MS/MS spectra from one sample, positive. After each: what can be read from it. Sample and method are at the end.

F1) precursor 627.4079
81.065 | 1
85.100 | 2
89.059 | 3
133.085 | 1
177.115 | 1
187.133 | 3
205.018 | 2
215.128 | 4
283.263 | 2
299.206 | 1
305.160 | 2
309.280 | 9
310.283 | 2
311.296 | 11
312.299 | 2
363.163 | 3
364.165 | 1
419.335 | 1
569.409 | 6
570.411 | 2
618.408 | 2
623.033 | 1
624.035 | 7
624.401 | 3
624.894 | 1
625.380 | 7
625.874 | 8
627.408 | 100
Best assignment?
Ion formula probably C32H60NaO10+. Retention 447 s.

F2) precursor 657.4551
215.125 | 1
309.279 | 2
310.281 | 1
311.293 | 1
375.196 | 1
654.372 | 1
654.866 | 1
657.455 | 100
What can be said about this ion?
Composition C34H66NaO10+; not identified further. Retention 448 s.

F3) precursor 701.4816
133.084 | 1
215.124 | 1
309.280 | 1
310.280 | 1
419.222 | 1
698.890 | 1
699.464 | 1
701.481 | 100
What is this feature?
Ion formula probably C36H70NaO11+. Retention 448 s.

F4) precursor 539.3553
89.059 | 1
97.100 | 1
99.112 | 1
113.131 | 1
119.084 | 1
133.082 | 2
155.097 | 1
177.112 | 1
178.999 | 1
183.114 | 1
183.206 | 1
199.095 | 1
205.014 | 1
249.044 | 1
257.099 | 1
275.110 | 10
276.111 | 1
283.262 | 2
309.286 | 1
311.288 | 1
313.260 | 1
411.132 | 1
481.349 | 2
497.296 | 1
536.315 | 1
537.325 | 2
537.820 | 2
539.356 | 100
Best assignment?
Ion formula probably C28H52NaO8+. This scan alone may not settle the call. Retention 448 s.
Fragment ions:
- 199.095 = C10H15O4+
- 257.099 = C10H18NaO6+
- 275.110 = C10H20NaO7+
- 283.262 = C18H35O2+
- 539.356 = C28H52NaO8+ precursor

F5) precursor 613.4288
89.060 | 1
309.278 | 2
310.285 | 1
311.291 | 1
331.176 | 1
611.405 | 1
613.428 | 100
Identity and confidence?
Ion formula probably C32H62NaO9+. This scan alone may not settle the call. Retention 449 s.
Fragment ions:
- 309.278 = C20H37O2+
- 613.428 = C32H62NaO9+ precursor

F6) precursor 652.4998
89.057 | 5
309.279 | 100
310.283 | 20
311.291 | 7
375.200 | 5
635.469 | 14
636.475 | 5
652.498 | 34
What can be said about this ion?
Ion formula probably C34H70NO10+. Another ion of the same compound would help confirm this. Retention 449 s.

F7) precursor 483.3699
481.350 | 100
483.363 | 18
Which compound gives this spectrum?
Ion formula probably C28H51O6+. This scan alone may not settle the call. Retention 458 s.

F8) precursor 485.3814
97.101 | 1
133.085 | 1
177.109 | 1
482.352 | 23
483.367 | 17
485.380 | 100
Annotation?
Ion formula probably C26H54NaO6+. This scan alone may not settle the call. Retention 458 s.

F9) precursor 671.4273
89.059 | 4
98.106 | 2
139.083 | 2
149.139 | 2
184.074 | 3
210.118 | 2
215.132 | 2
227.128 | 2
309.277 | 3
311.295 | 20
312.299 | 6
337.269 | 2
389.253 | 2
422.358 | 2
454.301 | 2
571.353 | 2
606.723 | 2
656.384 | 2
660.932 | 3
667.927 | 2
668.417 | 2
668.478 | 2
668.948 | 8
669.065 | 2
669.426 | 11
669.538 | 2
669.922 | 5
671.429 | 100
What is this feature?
Low-mass fragments fit 149.139 C5H17N4O+, 89.059 C4H9O2+. Often a marker: 89.059 (polyethylene glycol unit); isomers are possible. Retention 458 s.

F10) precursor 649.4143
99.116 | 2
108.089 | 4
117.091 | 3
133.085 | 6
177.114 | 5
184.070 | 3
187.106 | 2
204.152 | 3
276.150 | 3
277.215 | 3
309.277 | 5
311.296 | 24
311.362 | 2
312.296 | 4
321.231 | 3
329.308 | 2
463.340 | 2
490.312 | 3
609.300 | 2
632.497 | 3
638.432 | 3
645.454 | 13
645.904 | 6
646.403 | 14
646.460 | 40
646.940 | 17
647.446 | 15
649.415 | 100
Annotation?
Low-mass fragments fit 117.091 C6H13O2+, 99.116 C7H15+. Retention 459 s.

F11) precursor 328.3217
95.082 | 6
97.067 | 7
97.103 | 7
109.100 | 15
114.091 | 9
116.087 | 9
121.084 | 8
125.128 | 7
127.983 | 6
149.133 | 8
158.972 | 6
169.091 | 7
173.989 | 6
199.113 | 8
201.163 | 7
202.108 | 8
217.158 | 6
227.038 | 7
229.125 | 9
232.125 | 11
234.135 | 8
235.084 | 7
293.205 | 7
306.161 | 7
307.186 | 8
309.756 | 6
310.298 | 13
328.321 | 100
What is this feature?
Ion formula probably C20H42NO2+. Retention 461 s.

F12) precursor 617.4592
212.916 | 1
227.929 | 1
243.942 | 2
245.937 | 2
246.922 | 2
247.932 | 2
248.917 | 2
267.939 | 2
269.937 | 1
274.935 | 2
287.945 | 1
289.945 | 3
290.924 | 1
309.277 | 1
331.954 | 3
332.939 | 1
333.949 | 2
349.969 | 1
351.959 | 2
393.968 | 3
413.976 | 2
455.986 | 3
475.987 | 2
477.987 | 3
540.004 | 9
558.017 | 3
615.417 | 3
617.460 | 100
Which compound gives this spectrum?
Composition C32H66NaO9+; not identified further. Another ion of the same compound would help confirm this. Retention 463 s.

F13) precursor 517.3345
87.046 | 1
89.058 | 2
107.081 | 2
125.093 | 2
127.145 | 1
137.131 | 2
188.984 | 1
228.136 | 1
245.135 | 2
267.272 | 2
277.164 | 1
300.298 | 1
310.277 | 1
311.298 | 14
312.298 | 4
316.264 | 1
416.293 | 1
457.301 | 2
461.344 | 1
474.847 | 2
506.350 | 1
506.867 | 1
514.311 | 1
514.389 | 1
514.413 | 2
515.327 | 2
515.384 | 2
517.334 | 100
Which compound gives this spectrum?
Ion formula probably C27H49O9+. This scan alone may not settle the call. Retention 466 s.

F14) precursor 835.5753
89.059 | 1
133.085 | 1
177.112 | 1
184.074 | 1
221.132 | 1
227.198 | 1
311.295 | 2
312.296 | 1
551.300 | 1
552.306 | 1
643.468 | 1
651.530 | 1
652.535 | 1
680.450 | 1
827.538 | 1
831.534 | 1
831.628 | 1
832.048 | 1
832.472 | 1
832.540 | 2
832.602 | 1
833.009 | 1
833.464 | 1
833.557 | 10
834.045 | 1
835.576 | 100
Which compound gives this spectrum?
Ion formula probably C42H84NaO14+. Another ion of the same compound would help confirm this. Retention 469 s.

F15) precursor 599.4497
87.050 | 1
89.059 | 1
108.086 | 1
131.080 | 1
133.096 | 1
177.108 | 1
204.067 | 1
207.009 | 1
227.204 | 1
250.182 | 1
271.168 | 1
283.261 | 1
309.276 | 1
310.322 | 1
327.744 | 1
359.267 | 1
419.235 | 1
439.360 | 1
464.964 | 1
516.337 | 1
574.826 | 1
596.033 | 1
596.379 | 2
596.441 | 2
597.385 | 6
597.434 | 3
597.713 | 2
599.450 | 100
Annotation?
Low-mass fragments fit 133.096 C5H13N2O2+, 89.059 C4H9O2+. Often a marker: 89.059 (polyethylene glycol unit); isomers are possible. Retention 470 s.
